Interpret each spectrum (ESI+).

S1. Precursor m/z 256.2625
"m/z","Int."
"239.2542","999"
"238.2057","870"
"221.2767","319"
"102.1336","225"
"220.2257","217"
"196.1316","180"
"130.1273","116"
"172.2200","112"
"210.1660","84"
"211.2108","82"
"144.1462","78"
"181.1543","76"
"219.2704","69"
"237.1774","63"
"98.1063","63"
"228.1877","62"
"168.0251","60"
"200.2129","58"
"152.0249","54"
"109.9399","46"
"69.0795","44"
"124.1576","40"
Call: Tentative composition C16H34NO+. A better scan would help confirm this. Much of the strong signal is not assigned to this ion. Observed at 25.2 min.

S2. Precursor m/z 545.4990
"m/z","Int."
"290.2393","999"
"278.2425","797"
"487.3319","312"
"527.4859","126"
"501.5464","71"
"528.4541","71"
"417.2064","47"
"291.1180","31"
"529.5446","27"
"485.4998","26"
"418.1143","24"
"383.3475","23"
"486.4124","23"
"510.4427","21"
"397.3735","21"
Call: Tentative composition C33H66N2NaO2+. This ion alone may not settle the call. Much of the strong signal is not assigned to this ion. Observed at 23.9 min.

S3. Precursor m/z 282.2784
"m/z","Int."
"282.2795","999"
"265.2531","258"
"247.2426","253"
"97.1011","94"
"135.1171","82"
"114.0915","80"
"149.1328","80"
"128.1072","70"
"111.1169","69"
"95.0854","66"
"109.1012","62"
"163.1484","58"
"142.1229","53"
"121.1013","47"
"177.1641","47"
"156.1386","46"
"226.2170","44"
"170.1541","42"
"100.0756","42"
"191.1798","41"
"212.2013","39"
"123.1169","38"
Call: Tentatively the lipid FA 18:1 amide (C18H35NO, [M+H]+). Observed at 24.2 min.
Fragment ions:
  282.2795 precursor
  265.2531 C18H33O+ (loss of NH3)
  247.2426 C18H31+ (loss of H2O + NH3)
  226.2170 C14H28NO+ (loss of C4H8)
  212.2013 C13H26NO+ (loss of C5H10)
  170.1541 C10H20NO+
  156.1386 C9H18NO+
  149.1328 C11H17+
  142.1229 C8H16NO+
  135.1171 C10H15+
  128.1072 C7H14NO+
  123.1169 C9H15+
  121.1013 C9H13+
  114.0915 C6H12NO+
  111.1169 C8H15+
  109.1012 C8H13+
  100.0756 C5H10NO+
  97.1011 C7H13+
  95.0854 C7H11+

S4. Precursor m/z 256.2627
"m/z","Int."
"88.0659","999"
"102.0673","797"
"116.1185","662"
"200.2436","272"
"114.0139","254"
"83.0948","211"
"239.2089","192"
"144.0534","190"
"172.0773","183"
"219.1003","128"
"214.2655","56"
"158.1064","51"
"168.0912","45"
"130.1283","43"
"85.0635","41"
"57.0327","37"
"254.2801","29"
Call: Tentative composition C16H34NO+. A better scan would help confirm this. Observed at 24.0 min.

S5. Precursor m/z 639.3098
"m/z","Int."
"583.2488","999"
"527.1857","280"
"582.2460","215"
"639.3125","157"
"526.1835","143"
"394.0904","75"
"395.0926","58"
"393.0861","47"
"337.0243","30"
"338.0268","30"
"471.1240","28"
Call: Neutral losses: C4H8 to 583.2488. Tentative formulas, best first: C31H47N2O12+ 0.08. Observed at 22.8 min.

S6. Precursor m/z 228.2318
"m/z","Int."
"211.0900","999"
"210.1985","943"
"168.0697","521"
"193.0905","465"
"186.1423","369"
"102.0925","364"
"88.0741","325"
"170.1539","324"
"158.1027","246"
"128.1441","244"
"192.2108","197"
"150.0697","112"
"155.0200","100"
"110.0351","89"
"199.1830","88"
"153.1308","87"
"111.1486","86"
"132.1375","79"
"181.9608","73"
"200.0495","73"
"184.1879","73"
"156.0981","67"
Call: Tentative composition C14H30NO+. Much of the strong signal is not assigned to this ion. Observed at 23.7 min.

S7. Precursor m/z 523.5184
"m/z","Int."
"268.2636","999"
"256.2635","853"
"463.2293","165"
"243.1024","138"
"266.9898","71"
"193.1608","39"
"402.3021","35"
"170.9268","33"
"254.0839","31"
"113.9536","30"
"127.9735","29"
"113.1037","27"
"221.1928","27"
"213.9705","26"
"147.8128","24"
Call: Tentatively N-[(hexadecanoylamino)methyl]hexadecanamide, CCCCCCCCCCCCCCCC(=O)NCNC(=O)CCCCCCCCCCCCCCC or a related isomer (C33H66N2O2, [M+H]+). A better scan would help confirm this. Observed at 23.8 min.
Fragment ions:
  268.2636 C17H34NO+
  256.2635 C16H34NO+
Candidates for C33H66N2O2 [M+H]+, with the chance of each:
  0.54 N-[(hexadecanoylamino)methyl]hexadecanamide, CCCCCCCCCCCCCCCC(=O)NCNC(=O)CCCCCCCCCCCCCCC
  0.46 none of these

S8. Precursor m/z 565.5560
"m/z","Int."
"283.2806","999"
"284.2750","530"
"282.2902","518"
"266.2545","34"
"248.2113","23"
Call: Tentative composition C36H71N2O2+. What was isolated is the M+2 isotope of that ion. Observed at 24.5 min.

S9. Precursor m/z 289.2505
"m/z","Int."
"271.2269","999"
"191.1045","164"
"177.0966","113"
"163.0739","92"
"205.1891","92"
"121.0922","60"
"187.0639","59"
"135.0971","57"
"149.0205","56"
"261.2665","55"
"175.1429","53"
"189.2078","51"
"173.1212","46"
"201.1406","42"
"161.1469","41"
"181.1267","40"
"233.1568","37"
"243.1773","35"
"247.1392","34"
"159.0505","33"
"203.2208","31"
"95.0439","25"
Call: Tentative composition C20H33O+. A better scan would help confirm this. Much of the strong signal is not assigned to this ion. Observed at 24.0 min.

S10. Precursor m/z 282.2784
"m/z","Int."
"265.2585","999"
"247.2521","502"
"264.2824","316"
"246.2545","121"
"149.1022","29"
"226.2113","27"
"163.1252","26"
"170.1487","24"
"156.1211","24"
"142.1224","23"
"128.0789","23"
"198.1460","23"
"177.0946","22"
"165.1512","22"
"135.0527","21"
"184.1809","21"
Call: Composition C18H36NO+; not identified further. A better scan would help confirm this. Much of the strong signal is not assigned to this ion. Observed at 23.3 min.

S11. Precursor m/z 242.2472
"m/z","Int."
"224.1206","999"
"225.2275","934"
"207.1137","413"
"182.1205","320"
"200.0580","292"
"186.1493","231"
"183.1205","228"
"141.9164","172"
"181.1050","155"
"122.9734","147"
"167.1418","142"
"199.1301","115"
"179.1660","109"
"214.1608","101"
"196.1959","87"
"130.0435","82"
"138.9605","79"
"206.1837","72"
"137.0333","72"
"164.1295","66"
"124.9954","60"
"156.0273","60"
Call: Tentative composition C15H32NO+. A better scan would help confirm this. Much of the strong signal is not assigned to this ion. Observed at 24.1 min.

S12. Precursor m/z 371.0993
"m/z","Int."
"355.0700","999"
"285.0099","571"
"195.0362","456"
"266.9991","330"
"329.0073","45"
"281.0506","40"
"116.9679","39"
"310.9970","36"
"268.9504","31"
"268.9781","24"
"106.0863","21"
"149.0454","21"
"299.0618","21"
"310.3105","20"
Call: Reads as siloxane background ion. Observed at 25.1 min.

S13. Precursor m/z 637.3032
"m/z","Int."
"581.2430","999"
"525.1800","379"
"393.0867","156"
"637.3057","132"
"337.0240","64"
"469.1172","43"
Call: Neutral losses: C4H8 to 581.2430. Tentative formulas, best first: C27H50NaO15+ 0.71. The first would be C27H50O15 as [M+Na]+. Under C27H50NaO15+: peaks explained: 581.2430 C23H42NaO15+, 525.1800 C19H34NaO15+, 469.1172 C15H26NaO15+, 393.0867 C11H21O15+, 337.0240 C7H13O15+. Observed at 23.9 min.

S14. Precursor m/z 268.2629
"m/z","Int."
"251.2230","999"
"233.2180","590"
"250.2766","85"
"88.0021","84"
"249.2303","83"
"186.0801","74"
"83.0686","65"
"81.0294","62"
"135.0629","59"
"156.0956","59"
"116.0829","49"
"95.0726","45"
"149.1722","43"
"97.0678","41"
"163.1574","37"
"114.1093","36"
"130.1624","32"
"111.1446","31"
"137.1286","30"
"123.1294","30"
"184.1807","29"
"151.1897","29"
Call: Tentative composition C17H34NO+. A better scan would help confirm this. Observed at 24.2 min.

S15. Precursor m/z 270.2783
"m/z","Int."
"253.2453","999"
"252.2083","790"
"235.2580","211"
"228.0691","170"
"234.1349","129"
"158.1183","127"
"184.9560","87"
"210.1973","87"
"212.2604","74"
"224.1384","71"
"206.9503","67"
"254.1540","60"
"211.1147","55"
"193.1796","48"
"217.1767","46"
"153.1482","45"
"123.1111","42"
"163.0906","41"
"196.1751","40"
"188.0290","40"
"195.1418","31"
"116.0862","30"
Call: Tentative composition C17H36NO+. A better scan would help confirm this. Much of the strong signal is not assigned to this ion. Observed at 24.4 min.

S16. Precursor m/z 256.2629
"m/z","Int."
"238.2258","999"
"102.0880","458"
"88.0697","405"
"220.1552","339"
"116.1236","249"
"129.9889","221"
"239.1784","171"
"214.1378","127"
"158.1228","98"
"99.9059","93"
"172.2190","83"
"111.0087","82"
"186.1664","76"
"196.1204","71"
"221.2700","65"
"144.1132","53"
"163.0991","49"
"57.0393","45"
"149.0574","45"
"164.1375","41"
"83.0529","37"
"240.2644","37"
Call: Tentative composition C16H34NO+. Much of the strong signal is not assigned to this ion. Observed at 23.0 min.

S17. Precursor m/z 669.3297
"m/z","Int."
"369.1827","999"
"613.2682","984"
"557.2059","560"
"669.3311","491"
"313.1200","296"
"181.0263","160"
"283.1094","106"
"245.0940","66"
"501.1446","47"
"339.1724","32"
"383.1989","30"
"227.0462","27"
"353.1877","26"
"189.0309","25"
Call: Neutral losses: C4H8 to 613.2682. Tentative formulas, best first: C41H46N2NaO5+ 0.17. Observed at 23.9 min.

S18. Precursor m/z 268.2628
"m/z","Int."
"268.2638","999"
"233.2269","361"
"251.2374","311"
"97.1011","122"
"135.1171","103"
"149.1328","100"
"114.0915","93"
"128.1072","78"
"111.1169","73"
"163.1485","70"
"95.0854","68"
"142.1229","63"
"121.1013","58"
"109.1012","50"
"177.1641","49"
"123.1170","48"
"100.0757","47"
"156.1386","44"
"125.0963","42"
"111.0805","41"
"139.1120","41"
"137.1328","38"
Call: Tentatively the lipid FA 17:1 amide (C17H33NO, [M+H]+). Observed at 23.0 min.
Fragment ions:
  268.2638 precursor
  251.2374 C17H31O+ (loss of NH3)
  233.2269 C17H29+ (loss of H2O + NH3)
  156.1386 C9H18NO+
  142.1229 C8H16NO+
  139.1120 C9H15O+
  137.1328 C10H17+
  135.1171 C10H15+
  128.1072 C7H14NO+
  125.0963 C8H13O+
  123.1170 C9H15+
  121.1013 C9H13+
  114.0915 C6H12NO+
  111.1169 C8H15+
  111.0805 C7H11O+
  109.1012 C8H13+
  100.0757 C5H10NO+
  97.1011 C7H13+
  95.0854 C7H11+

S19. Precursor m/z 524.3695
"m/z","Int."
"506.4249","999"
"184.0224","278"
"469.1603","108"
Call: Tentative composition C26H55NO7P+. Much of the strong signal is not assigned to this ion. Observed at 23.7 min.

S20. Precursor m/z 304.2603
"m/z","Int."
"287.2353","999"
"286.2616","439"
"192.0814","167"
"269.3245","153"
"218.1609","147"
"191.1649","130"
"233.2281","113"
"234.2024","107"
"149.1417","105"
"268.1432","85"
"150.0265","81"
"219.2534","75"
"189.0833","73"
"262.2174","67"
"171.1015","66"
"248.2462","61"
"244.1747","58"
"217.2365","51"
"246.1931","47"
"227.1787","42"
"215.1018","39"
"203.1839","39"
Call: Composition C18H35NNaO+; not identified further. This ion alone may not settle the call. Observed at 24.2 min.

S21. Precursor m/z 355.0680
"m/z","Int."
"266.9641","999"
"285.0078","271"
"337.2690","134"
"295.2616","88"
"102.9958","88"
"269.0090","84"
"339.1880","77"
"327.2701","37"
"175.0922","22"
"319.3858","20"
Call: Reads as siloxane background ion. A better scan would help confirm this. Observed at 25.2 min.

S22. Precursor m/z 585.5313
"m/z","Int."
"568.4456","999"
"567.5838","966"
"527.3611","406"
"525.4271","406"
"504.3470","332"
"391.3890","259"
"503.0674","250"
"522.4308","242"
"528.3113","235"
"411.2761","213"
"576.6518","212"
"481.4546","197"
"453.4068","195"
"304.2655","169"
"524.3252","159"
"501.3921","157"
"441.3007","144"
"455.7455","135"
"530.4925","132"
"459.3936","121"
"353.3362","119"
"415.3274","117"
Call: Composition C36H70N2NaO2+; not identified further. This ion alone may not settle the call. Much of the strong signal is not assigned to this ion. Observed at 24.4 min.

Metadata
Species: Homo sapiens
MS platform: LTQ Orbitrap Velos
Preparation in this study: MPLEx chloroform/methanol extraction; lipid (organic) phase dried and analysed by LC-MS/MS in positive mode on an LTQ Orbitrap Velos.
Run details: method: lipidomics, positive mode; treatment: MERS-CoV expressing RFP infection; time: 24 hours; material: Calu-3 2B4 cells
Dataset: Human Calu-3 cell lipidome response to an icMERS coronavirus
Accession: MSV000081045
